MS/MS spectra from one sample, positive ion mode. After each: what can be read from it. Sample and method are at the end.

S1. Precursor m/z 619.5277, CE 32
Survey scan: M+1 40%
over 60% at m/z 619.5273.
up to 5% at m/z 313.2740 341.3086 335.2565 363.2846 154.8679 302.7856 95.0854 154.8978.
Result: Ion formula C37H72NaO5+; adduct and structure open. This ion alone may not settle the call. Eluted at 18.0 min.

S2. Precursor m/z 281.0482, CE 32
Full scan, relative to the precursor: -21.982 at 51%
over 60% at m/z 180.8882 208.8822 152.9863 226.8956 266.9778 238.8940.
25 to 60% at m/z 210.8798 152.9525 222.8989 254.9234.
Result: Reads as inorganic or metal-containing ion. Eluted at 18.0 min.

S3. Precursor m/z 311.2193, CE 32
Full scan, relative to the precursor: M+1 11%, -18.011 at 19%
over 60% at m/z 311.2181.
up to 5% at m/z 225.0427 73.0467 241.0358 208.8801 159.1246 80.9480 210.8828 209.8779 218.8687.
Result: Likely magnesium adduct ion: MgC18H32ONa+. Eluted at 18.0 min.

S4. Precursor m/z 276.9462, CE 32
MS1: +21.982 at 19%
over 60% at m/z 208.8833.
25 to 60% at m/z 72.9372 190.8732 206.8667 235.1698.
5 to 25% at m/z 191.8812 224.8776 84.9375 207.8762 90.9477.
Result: Reads as inorganic or metal-containing ion. Eluted at 18.0 min.

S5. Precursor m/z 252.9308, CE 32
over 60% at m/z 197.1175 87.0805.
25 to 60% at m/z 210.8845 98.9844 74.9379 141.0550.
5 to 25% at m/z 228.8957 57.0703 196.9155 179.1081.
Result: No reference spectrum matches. Formula: undetermined. Losses from the precursor: C3H6 to 210.8845. The spectrum may be mixed. Eluted at 18.0 min.

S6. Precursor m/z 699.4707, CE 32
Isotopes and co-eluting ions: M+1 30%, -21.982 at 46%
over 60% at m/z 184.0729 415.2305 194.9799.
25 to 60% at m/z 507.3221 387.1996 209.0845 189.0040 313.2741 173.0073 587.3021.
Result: Tentative composition C37H68N2O8P+. Eluted at 18.0 min.
Fragment ions: m/z 507.3221 C29H48O5P+ (C8H20N2O3 lost) | m/z 313.2741 C19H37O3+ | m/z 194.9799 C3H4N2O6P+ | m/z 184.0729 C5H15NO4P+

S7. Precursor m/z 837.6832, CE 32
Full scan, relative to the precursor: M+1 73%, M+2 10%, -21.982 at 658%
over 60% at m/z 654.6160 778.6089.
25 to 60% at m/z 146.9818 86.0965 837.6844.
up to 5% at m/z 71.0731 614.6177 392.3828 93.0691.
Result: Probably SM 42:1;O2, C47H95N2O6P, as [M+Na]+. Eluted at 18.0 min.
Fragment ions: m/z 837.6844 C47H95N2NaO6P+ precursor | m/z 778.6089 C44H86NNaO6P+ (C3H9N lost) | m/z 654.6160 C42H81NNaO2+ (C5H14NO4P lost) | m/z 146.9818 C2H5NaO4P+ | m/z 86.0965 C5H12N+

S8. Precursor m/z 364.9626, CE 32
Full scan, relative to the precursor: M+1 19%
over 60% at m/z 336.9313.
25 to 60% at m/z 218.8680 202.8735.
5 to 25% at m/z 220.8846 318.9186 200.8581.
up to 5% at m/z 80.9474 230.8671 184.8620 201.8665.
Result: Reads as inorganic or metal-containing ion. Eluted at 18.0 min.

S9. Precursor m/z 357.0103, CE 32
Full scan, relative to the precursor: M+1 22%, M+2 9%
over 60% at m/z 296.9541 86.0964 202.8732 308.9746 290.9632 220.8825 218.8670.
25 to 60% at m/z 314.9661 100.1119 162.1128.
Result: Reads as inorganic or metal-containing ion. Eluted at 18.0 min.

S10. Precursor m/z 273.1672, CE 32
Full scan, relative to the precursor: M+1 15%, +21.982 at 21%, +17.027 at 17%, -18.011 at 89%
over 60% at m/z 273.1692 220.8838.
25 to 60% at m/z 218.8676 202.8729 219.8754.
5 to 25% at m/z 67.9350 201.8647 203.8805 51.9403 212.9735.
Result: Reads as inorganic or metal-containing ion. Eluted at 18.0 min.

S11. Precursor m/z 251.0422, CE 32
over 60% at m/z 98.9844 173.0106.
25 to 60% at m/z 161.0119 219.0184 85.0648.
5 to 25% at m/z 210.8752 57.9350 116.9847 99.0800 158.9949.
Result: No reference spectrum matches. Formula: undetermined. Fragments with one fitting formula: 85.0648 C5H9O+. The spectrum may be mixed. Eluted at 18.0 min.

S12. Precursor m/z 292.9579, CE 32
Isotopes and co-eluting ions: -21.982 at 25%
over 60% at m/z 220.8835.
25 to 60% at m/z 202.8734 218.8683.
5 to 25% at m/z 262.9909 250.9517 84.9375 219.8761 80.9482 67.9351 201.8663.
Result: Reads as inorganic or metal-containing ion. Eluted at 18.1 min.

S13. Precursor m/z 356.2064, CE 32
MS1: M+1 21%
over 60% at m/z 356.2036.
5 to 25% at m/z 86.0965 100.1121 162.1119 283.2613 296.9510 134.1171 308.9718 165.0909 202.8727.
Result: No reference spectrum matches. Formula: undetermined. Fragments with one fitting formula: 100.1121 C6H14N+, 86.0965 C5H12N+. Often a marker: 86.0965 (leucine or isoleucine immonium); isomers are possible. Eluted at 18.1 min.

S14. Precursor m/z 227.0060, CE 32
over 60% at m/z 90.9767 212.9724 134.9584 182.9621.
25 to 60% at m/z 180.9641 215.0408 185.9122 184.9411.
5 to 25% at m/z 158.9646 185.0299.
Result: Reads as inorganic or metal-containing ion. The spectrum may be mixed. Eluted at 18.1 min.

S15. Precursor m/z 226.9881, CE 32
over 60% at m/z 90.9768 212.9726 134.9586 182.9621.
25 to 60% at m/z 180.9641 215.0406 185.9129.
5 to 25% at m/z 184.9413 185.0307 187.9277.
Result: Reads as inorganic or metal-containing ion. The spectrum may be mixed. Eluted at 18.1 min.

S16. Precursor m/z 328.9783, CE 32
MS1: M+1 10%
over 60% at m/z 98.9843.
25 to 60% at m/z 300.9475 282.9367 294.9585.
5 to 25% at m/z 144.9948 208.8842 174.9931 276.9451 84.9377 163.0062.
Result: Reads as inorganic or metal-containing ion. Eluted at 18.1 min.

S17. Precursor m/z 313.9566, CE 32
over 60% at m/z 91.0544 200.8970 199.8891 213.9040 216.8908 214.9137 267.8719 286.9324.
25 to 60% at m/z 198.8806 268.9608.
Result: Reads as inorganic or metal-containing ion. The spectrum may be mixed. Eluted at 18.1 min.

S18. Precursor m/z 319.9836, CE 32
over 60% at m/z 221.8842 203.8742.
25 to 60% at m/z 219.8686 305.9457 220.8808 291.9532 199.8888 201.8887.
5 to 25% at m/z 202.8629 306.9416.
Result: Reads as inorganic or metal-containing ion. Eluted at 18.1 min.

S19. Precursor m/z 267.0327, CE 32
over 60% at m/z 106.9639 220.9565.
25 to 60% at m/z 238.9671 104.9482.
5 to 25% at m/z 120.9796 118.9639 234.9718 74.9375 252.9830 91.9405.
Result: Reads as inorganic or metal-containing ion. The spectrum may be mixed. Eluted at 18.1 min.

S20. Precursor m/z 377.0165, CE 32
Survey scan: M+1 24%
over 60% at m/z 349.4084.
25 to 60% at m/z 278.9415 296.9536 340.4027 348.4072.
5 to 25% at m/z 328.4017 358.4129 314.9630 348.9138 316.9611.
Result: Reads as inorganic or metal-containing ion. Eluted at 18.1 min.

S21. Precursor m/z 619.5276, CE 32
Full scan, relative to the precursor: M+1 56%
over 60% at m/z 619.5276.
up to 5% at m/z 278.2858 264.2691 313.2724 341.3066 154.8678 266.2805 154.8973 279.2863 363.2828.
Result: Ion formula C37H72NaO5+; adduct and structure open. This scan alone may not settle the call. Eluted at 18.1 min.

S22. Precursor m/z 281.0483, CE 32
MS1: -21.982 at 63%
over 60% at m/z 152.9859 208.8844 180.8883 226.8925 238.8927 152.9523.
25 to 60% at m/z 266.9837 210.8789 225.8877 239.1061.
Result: Reads as inorganic or metal-containing ion. Eluted at 18.1 min.

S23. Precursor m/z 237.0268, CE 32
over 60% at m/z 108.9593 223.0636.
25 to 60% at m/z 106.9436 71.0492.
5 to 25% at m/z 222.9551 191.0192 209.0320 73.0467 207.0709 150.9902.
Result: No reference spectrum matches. Formula: undetermined. Fragments with one fitting formula: 71.0492 C4H7O+. The spectrum may be mixed. Eluted at 18.1 min.

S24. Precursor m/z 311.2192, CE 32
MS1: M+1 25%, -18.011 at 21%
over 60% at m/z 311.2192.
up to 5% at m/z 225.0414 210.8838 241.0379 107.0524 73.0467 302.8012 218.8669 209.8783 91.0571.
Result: Likely magnesium adduct ion: MgC18H32ONa+. Eluted at 18.1 min.

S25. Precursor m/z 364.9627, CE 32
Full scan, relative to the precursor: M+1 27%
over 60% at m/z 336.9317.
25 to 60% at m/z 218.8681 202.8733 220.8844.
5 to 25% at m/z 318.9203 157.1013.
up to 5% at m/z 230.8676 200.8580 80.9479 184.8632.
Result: Reads as inorganic or metal-containing ion. Eluted at 18.1 min.

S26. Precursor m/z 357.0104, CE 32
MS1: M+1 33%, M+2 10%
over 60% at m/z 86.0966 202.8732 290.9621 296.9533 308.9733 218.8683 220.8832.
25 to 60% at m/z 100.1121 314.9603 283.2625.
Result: Reads as inorganic or metal-containing ion. Eluted at 18.1 min.

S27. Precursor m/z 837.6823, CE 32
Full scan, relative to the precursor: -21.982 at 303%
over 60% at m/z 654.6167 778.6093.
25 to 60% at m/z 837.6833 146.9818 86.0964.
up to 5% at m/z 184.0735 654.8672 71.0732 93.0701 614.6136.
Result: Probably SM 42:1;O2, C47H95N2O6P, as [M+Na]+. Eluted at 18.1 min.
Fragment ions: m/z 837.6833 C47H95N2NaO6P+ precursor | m/z 778.6093 C44H86NNaO6P+ (C3H9N lost) | m/z 146.9818 C2H5NaO4P+ | m/z 86.0964 C5H12N+

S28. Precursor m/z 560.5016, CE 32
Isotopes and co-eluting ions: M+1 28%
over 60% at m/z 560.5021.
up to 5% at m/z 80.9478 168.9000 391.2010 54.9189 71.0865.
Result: Ion formula C34H67NNaO3+; adduct and structure open. This ion alone may not settle the call. Eluted at 18.1 min.

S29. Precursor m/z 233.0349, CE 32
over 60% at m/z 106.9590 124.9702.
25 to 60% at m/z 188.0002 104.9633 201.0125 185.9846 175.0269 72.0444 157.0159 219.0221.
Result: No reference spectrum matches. Formula: undetermined. Fragments with one fitting formula: 72.0444 C3H6NO+. The spectrum may be mixed. Eluted at 18.1 min.

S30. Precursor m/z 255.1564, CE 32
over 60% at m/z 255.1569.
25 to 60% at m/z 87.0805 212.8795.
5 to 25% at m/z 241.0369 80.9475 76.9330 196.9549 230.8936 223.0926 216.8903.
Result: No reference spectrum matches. Formula: undetermined. Fragments with one fitting formula: 87.0805 C5H11O+. The spectrum may be mixed. Eluted at 18.1 min.

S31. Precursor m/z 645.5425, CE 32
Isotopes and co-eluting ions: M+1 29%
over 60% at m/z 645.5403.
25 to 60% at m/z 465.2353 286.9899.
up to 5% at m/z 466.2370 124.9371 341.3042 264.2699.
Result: Tentative composition C39H74NaO5+. Eluted at 18.1 min.

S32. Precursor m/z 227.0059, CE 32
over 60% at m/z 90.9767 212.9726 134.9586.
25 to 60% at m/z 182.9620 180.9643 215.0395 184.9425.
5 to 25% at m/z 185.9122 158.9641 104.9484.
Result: Reads as inorganic or metal-containing ion. The spectrum may be mixed. Eluted at 18.1 min.

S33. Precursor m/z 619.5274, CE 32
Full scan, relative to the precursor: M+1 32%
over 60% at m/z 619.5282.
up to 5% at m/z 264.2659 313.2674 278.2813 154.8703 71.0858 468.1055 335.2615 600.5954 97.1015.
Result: Ion formula C37H72NaO5+; adduct and structure open. This scan alone may not settle the call. Eluted at 18.1 min.

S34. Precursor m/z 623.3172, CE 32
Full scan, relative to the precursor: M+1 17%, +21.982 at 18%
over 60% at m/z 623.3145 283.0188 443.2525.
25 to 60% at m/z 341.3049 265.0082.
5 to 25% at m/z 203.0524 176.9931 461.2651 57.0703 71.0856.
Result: Probably LPI 18:0, C27H53O12P, as [M+Na]+. Eluted at 18.1 min.
Fragment ions: m/z 623.3145 C27H53NaO12P+ precursor | m/z 461.2651 C21H43NaO7P+ (C6H10O5 lost) | m/z 443.2525 C21H41NaO6P+ (C6H12O6 lost) | m/z 341.3049 C21H41O3+ | m/z 283.0188 C6H13NaO9P+ | m/z 265.0082 C6H11NaO8P+ | m/z 203.0524 C6H12NaO6+ | m/z 176.9931 C3H7NaO5P+ | m/z 71.0856 C5H11+ | m/z 57.0703 C4H9+

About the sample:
Mass spectrometer: Thermo Q Exactive HF-X Orbitrap
Run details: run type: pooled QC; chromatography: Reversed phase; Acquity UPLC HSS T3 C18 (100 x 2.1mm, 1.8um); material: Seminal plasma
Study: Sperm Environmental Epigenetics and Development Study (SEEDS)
